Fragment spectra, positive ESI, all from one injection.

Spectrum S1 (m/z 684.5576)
strong [>20%]: 89.060; 131.107 [C7H15O2+]; 133.086; 145.122 [C8H17O2+]; 163.133 [C8H19O3+]; 217.180 [C12H25O3+]. weak [<20%]: 85.102 [C6H13+]; 87.045 [C4H7O2+]; 91.076 [C4H11O2+]; 97.102 [C7H13+]; 109.102 [C8H13+]; 117.091 [C6H13O2+]; 127.112 [C8H15O+]; 143.107 [C8H15O2+]; 146.128; 149.117 [C7H17O3+]; 177.112; 203.164 [C11H23O3+]; 235.190 [C12H27O4+]; 289.237 [C16H33O4+]; 307.248 [C16H35O5+]; 447.346.
Assignment: Ion formula probably C36H78NO10+. Confidence 0.59. tR 354 s.
Possible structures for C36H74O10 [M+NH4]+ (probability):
- 22% OCCCCOCCCCOCCCCOCCCCOCCCCOCCCCOCCCCOCCCCOCCCCO
- 78% something else

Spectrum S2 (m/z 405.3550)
strong [>20%]: 89.060; 133.086; 195.123 [C8H19O5+]. weak [<20%]: 83.087; 85.102 [C6H13+]; 87.045 [C4H7O2+]; 90.064; 97.103; 99.118; 107.071 [C4H11O3+]; 134.091; 151.099; 177.112; 196.129; 325.274; 343.200; 405.357 [C23H49O5+ precursor].
Assignment: Tentatively 2-[2-[2-(2-pentadecoxyethoxy)ethoxy]ethoxy]ethanol, CCCCCCCCCCCCCCCOCCOCCOCCOCCO or a related isomer (C23H48O5, [M+H]+). Class: Organooxygen compounds. Confidence 0.70. tR 355 s.
Possible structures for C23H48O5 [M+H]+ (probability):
- 70% 2-[2-[2-(2-pentadecoxyethoxy)ethoxy]ethoxy]ethanol, CCCCCCCCCCCCCCCOCCOCCOCCOCCO
- 30% something else

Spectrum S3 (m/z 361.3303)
strong [>20%]: 87.045 [C4H7O2+]; 89.060; 151.096 [C6H15O4+]. weak [<20%]: 83.087; 85.102 [C6H13+]; 90.064; 97.102; 107.072; 131.071 [C6H11O3+]; 133.088; 149.025; 163.077; 164.081.
Assignment: Tentatively 2-[2-(2-pentadecoxyethoxy)ethoxy]ethanol, CCCCCCCCCCCCCCCOCCOCCOCCO or a related isomer (C21H44O4, [M+H]+). Class: Organooxygen compounds. Confidence 0.54. tR 356 s.
Possible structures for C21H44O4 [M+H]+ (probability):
- 54% 2-[2-(2-pentadecoxyethoxy)ethoxy]ethanol, CCCCCCCCCCCCCCCOCCOCCOCCO
- 46% something else

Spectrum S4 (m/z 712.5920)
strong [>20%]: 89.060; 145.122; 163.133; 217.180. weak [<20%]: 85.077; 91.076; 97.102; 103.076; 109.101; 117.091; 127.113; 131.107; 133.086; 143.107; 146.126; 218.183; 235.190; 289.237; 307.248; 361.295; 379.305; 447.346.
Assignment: Low-mass fragments fit 163.133 C8H19O3+, 145.122 C8H17O2+, 143.107 C8H15O2+, 131.107 C7H15O2+, 109.101 C8H13+, 91.076 C4H11O2+, 89.060 C4H9O2+. No confident formula. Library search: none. tR 357 s.

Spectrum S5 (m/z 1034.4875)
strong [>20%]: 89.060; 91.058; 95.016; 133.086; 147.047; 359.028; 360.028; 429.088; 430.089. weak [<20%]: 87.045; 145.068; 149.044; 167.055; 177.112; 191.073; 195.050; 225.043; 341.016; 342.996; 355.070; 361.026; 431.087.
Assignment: Likely siloxane background ion. Confidence 0.95. tR 357 s.

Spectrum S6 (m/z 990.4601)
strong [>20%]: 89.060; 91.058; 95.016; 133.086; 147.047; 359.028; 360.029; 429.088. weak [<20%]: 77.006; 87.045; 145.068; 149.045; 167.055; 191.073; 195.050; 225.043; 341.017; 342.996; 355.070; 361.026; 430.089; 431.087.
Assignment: Low-mass fragments fit 133.086 C6H13O3+, 89.060 C4H9O2+, 87.045 C4H7O2+. No confident formula. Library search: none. tR 357 s.

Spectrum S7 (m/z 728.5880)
strong [>20%]: 87.045 [C4H7O2+]; 89.060; 117.091 [C6H13O2+]; 131.107 [C7H15O2+]; 133.086; 135.102 [C6H15O3+]; 145.122 [C8H17O2+]; 189.151 [C13H19N+•]. weak [<20%]: 85.102 [C6H13+]; 95.086 [C7H11+]; 109.102 [C8H13+]; 115.076 [C6H11O2+]; 129.093; 143.107 [C8H15O2+]; 149.117 [C7H17O3+]; 163.133 [C8H19O3+]; 171.138 [C10H19O2+]; 207.162 [C13H21NO+•]; 217.180 [C12H25O3+]; 261.211; 279.222; 447.346.
Assignment: Ion formula probably C38H82NO11+. Confidence 0.75. tR 357 s.

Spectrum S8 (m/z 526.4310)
strong [>20%]: 89.060; 131.107 [C7H15O2+]; 149.117 [C7H17O3+]. weak [<20%]: 75.045; 85.102 [C6H13+]; 95.087; 109.103; 129.091 [C7H13O2+]; 132.112; 133.086; 145.122 [C8H17O2+]; 177.115; 191.109; 203.164 [C11H23O3+]; 209.121; 221.175 [C11H25O4+]; 275.221 [C15H31O4+]; 293.232 [C15H33O5+]; 446.263; 447.263; 447.347; 509.405 [C27H57O8+ loss of NH3].
Assignment: C27H60NO8+; most likely C27H56O8 as [M+NH4]+. No structure assigned. Class: Organooxygen compounds. This scan alone may not settle the call. Confidence 0.92. tR 358 s.
Possible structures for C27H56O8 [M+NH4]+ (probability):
- 17% CCCCCCCCCCCCCOCCOCCOCCOCCOCCOCCOCCO
- 9% CCCCCCCCCCCC(C)OCCOCCOCCOCCOCCOCCOCCO (in silico)
- 74% something else

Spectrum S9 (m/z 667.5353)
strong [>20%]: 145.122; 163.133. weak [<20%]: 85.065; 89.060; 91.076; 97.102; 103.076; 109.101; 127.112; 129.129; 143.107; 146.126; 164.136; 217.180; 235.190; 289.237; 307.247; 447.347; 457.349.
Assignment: Low-mass fragments fit 163.133 C8H19O3+, 145.122 C8H17O2+, 143.107 C8H15O2+, 109.101 C8H13+, 91.076 C4H11O2+, 89.060 C4H9O2+. Tentative formulas, best first: C36H75O10+ 0.47. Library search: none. tR 358 s.

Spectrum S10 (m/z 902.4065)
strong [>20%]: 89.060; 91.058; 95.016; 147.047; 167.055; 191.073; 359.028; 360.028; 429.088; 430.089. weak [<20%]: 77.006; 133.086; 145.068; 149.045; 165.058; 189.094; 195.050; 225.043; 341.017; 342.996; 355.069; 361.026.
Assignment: Low-mass fragments fit 149.045 C5H9O5+, 133.086 C6H13O3+, 89.060 C4H9O2+. No confident formula. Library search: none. tR 358 s.

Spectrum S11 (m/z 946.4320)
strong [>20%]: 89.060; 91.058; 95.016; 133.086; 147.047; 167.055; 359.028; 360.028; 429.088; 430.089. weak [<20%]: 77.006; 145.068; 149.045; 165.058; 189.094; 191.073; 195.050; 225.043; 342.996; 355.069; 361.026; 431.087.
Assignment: Low-mass fragments fit 133.086 C6H13O3+, 89.060 C4H9O2+. No confident formula. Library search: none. tR 358 s.

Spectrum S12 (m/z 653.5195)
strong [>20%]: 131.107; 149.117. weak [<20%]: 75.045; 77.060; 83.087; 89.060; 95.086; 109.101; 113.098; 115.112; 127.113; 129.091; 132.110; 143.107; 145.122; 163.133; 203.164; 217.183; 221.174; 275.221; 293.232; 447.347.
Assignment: Low-mass fragments fit 149.117 C7H17O3+, 143.107 C8H15O2+, 131.107 C7H15O2+, 129.091 C7H13O2+, 109.101 C8H13+, 89.060 C4H9O2+, 75.045 C3H7O2+. Tentative formulas, best first: C35H73O10+ 0.48. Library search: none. tR 359 s.

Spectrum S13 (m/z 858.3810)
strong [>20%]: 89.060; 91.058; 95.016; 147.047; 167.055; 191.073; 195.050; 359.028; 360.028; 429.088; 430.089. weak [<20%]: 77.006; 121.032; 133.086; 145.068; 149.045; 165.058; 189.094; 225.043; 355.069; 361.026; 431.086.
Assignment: Low-mass fragments fit 133.086 C6H13O3+, 89.060 C4H9O2+. No confident formula. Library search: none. tR 359 s.

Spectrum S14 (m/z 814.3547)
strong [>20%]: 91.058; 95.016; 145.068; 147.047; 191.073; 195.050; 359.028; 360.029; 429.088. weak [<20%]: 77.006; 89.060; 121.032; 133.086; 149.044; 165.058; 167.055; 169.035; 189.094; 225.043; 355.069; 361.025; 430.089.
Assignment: Low-mass fragments fit 133.086 C6H13O3+, 89.060 C4H9O2+. No confident formula. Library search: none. tR 359 s.

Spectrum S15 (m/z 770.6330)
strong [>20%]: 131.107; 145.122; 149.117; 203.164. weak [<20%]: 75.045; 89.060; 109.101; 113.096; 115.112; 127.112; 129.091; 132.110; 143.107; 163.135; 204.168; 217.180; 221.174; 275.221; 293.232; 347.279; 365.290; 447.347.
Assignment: Low-mass fragments fit 149.117 C7H17O3+, 143.107 C8H15O2+, 131.107 C7H15O2+, 129.091 C7H13O2+, 89.060 C4H9O2+. No confident formula. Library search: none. tR 363 s.

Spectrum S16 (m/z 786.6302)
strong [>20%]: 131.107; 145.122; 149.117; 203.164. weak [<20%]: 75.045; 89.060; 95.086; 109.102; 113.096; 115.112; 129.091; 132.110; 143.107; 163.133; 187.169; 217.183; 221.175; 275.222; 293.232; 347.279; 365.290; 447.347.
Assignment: Low-mass fragments fit 163.133 C8H19O3+, 149.117 C7H17O3+, 145.122 C8H17O2+, 143.107 C8H15O2+, 131.107 C7H15O2+, 129.091 C7H13O2+, 89.060 C4H9O2+. No confident formula. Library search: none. tR 364 s.

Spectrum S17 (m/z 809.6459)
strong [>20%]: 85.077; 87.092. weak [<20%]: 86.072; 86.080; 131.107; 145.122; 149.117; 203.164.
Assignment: Low-mass fragments fit 131.107 C7H15O2+, 87.092 C4H11N2+, 85.077 C4H9N2+. No confident formula. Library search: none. tR 364 s.

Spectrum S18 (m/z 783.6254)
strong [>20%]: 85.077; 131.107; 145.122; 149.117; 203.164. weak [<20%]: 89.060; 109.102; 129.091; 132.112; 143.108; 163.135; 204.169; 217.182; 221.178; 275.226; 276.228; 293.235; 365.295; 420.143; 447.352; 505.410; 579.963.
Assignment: Low-mass fragments fit 149.117 C7H17O3+, 145.122 C8H17O2+, 131.107 C7H15O2+, 129.091 C7H13O2+, 89.060 C4H9O2+, 85.077 C4H9N2+. No confident formula. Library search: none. tR 364 s.

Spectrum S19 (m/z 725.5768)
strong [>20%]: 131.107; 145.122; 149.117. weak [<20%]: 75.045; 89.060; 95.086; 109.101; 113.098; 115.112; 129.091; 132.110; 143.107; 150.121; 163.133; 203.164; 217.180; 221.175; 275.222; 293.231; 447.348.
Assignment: Low-mass fragments fit 149.117 C7H17O3+, 145.122 C8H17O2+, 143.107 C8H15O2+, 131.107 C7H15O2+, 129.091 C7H13O2+, 89.060 C4H9O2+. Tentative formulas, best first: C39H81O11+ 0.43. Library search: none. tR 364 s.

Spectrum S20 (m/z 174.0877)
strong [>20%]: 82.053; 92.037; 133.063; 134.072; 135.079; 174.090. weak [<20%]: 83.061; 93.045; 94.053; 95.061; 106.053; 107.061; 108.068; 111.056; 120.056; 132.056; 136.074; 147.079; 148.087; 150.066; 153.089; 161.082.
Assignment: Low-mass fragments fit 111.056 C5H7N2O+, 107.061 C6H7N2+, 95.061 C5H7N2+, 83.061 C4H7N2+. No confident formula. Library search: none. tR 365 s.

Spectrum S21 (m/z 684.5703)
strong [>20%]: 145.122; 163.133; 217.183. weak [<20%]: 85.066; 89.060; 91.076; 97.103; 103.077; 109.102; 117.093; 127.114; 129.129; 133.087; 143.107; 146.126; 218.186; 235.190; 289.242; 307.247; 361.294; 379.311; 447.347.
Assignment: Low-mass fragments fit 163.133 C8H19O3+, 145.122 C8H17O2+, 143.107 C8H15O2+, 109.102 C8H13+, 91.076 C4H11O2+, 89.060 C4H9O2+. Tentative formulas, best first: C40H79NO5P+ 0.10. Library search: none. tR 365 s.

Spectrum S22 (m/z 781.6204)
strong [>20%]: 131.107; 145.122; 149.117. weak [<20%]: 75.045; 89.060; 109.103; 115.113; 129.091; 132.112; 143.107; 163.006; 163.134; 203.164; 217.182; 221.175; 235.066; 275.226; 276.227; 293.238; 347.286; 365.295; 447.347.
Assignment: Low-mass fragments fit 149.117 C7H17O3+, 145.122 C8H17O2+, 143.107 C8H15O2+, 131.107 C7H15O2+, 129.091 C7H13O2+, 89.060 C4H9O2+. No confident formula. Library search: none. tR 366 s.

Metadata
Species: Homo sapiens
Mass spectrometer: Q Exactive
Preparation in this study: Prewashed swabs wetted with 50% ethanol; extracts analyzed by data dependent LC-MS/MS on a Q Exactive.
Extract: 50% ethanol swab
Material: skin and surface swab
Study: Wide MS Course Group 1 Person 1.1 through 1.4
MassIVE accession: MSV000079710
